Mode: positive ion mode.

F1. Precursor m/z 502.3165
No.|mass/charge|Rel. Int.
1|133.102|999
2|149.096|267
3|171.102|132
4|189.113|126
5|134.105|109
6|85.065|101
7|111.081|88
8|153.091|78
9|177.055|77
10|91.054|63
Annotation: [M+NH4]+ of C29H40O6, probably CCCc1ccc(C2OC(C(O)CO)C3OC(c4ccc(CCC)cc4)OC(CCC)C3O2)cc1. Retention time: 378 s.
Possible structures for C29H40O6 [M+NH4]+ (probability): CCCc1ccc(C2OC(C(O)CO)C3OC(c4ccc(CCC)cc4)OC(CCC)C3O2)cc1: 79%; none of these: 21%
Assigned peaks: m/z 85.065 C5H9O+; m/z 91.054 C7H7+ benzyl/tropylium; m/z 111.081 C7H11O+; m/z 133.102 C10H13+; m/z 149.096 C10H13O+; m/z 153.091 C9H13O2+; m/z 171.102 C9H15O3+; m/z 177.055 C10H9O3+; m/z 189.113 C9H17O4+

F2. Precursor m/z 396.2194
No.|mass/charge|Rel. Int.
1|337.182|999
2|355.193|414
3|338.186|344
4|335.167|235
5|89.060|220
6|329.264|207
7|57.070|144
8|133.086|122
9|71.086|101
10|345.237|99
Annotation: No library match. Formula: undetermined. Small ions: 133.086 C6H13O3+, 89.060 C4H9O2+, 71.086 C5H11+, 57.070 C4H9+. Commonly read as 89.060 (polyethylene glycol unit), though other structures fit. Retention time: 361 s.

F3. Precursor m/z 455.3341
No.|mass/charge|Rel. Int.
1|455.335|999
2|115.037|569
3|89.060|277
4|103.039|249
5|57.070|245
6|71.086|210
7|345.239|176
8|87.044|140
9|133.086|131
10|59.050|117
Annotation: Likely formula C24H48O6 ([M+Na]+, ion C24H48NaO6+). Likely class: Fatty Acyls. This scan alone may not settle the call. Retention time: 360 s.
Assigned peaks: m/z 57.070 C4H9+; m/z 59.050 C3H7O+; m/z 71.086 C5H11+; m/z 87.044 C4H7O2+; m/z 103.039 C4H7O3+; m/z 115.037 C3H8NaO3+; m/z 455.335 precursor

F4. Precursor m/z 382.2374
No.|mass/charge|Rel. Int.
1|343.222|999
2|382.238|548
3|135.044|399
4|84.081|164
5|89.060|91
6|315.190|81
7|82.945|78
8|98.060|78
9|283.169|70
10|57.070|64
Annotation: Likely formula C24H31NO3 ([M+H]+, ion C24H32NO3+). Retention time: 368 s.

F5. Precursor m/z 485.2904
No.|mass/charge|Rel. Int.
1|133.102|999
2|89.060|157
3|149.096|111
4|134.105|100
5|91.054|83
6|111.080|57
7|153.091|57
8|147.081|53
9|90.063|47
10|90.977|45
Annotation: Tentatively CCCc1ccc(C2OC(C(O)CO)C3OC(c4ccc(CCC)cc4)OC(CCC)C3O2)cc1 (C29H40O6, [M+H]+). Retention time: 382 s.
Possible structures for C29H40O6 [M+H]+ (probability): CCCc1ccc(C2OC(C(O)CO)C3OC(c4ccc(CCC)cc4)OC(CCC)C3O2)cc1: 70%; none of these: 30%
Assigned peaks: m/z 91.054 C7H7+; m/z 111.080 C7H11O+; m/z 133.102 C10H13+; m/z 147.081 C10H11O+; m/z 149.096 C10H13O+; m/z 153.091 C9H13O2+

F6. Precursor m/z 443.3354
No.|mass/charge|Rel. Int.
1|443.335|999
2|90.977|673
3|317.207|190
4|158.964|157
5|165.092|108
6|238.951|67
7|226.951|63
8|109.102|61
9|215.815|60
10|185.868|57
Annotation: Composition C23H48NaO6+; not identified further. Another ion of the same compound would help confirm this. Retention time: 379 s.

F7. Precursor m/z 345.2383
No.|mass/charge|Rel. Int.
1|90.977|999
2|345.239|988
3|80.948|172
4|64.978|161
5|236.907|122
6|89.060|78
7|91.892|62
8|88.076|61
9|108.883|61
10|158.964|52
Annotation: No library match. Formula: undetermined. Small ions: 89.060 C4H9O2+, 88.076 C4H10NO+. Retention time: 374 s.

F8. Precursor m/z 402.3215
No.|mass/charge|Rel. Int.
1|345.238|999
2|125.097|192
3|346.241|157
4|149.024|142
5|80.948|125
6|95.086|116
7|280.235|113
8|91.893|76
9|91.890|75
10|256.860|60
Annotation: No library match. Formula: undetermined. Small ions: 125.097 C8H13O+, 95.086 C7H11+. Retention time: 360 s.

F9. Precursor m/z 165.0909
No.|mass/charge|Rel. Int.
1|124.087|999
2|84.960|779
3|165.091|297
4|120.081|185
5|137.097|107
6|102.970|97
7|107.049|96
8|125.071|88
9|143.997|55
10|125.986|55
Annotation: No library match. Formula: undetermined. Losses from the precursor: CO to 137.097. Small ions: 137.097 C9H13O+, 125.071 C6H9N2O+, 124.087 C6H10N3+, 120.081 C8H10N+, 107.049 C7H7O+. Commonly read as 120.081 (phenylalanine immonium), though other structures fit. Retention time: 364 s.

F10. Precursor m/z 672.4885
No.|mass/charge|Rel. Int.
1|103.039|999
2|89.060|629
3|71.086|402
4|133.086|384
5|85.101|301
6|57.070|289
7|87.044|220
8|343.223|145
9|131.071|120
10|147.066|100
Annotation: Tentatively CCCCCCCCCCCCCOCCOCCOCCOCCOCCOCCOCCOCCOCCOCC(=O)O or a related isomer (C33H66O12, [M+NH4]+). Retention time: 366 s.
Possible structures for C33H66O12 [M+NH4]+ (probability): CCCCCCCCCCCCCOCCOCCOCCOCCOCCOCCOCCOCCOCCOCC(=O)O: 51%; none of these: 49%
Assigned peaks: m/z 57.070 C4H9+; m/z 71.086 C5H11+; m/z 85.101 C6H13+; m/z 87.044 C4H7O2+; m/z 89.060 C4H9O2+; m/z 103.039 C4H7O3+; m/z 131.071 C6H11O3+; m/z 133.086 C6H13O3+; m/z 147.066 C6H11O4+

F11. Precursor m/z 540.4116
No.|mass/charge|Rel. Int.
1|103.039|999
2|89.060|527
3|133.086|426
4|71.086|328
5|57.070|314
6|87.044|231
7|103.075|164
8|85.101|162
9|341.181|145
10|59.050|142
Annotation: Tentatively CCCCCCCCCCCCCOCCOCCOCCOCCOCCOCCOCC(=O)O or a related isomer (C27H54O9, [M+NH4]+). Retention time: 369 s.
Possible structures for C27H54O9 [M+NH4]+ (probability): CCCCCCCCCCCCCOCCOCCOCCOCCOCCOCCOCC(=O)O: 66%; none of these: 34%
Assigned peaks: m/z 57.070 C4H9+; m/z 59.050 C3H7O+; m/z 71.086 C5H11+; m/z 85.101 C6H13+; m/z 87.044 C4H7O2+; m/z 89.060 C4H9O2+; m/z 103.039 C4H7O3+; m/z 103.075 C5H11O2+; m/z 133.086 C6H13O3+; m/z 341.181 C14H29O9+

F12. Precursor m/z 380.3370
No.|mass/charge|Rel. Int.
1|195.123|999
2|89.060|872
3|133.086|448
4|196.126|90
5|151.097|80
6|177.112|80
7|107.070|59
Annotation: Tentatively 3,6,9,12-Tetraoxatetracosan-1-ol, CCCCCCCCCCCCOCCOCCOCCOCCO or a related isomer (C20H42O5, [M+NH4]+). Likely class: Organooxygen compounds. Retention time: 360 s.
Possible structures for C20H42O5 [M+NH4]+ (probability): 3,6,9,12-Tetraoxatetracosan-1-ol, CCCCCCCCCCCCOCCOCCOCCOCCO: 69%; 2-[2-[2-(2-dodecan-2-yloxyethoxy)ethoxy]ethoxy]ethanol, CCCCCCCCCCC(C)OCCOCCOCCOCCO: 9%; 2-[2-[2-(2-dodecan-3-yloxyethoxy)ethoxy]ethoxy]ethanol, CCCCCCCCCC(CC)OCCOCCOCCOCCO: 6%; none of these: 16%
Assigned peaks: m/z 107.070 C4H11O3+; m/z 151.097 C6H15O4+; m/z 195.123 C8H19O5+

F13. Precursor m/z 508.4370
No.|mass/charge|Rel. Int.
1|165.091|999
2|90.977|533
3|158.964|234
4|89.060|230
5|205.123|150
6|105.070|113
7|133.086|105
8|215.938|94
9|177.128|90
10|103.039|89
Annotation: Tentative composition C31H58NO4+. Retention time: 365 s.
Assigned peaks: m/z 103.039 C4H7O3+; m/z 105.070 C8H9+; m/z 165.091 C10H13O2+; m/z 177.128 C12H17O+; m/z 205.123 C13H17O2+

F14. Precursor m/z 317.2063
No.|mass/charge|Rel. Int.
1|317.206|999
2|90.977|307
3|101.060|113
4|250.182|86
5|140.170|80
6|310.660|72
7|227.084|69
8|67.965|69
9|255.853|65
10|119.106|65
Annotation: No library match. Formula: undetermined. Small ions: 101.060 C5H9O2+. Retention time: 380 s.

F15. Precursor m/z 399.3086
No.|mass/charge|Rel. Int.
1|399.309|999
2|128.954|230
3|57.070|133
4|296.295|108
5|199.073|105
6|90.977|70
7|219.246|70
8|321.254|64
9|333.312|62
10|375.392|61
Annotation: Composition C21H44NaO5+; not identified further. Another ion of the same compound would help confirm this. Retention time: 374 s.

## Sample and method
Sample origin: Homo sapiens
Instrument: Q Exactive
Study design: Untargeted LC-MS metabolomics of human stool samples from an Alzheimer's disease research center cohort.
Sample metadata: material: stool
Title: U19 Stanford ADRC Samples
Accession: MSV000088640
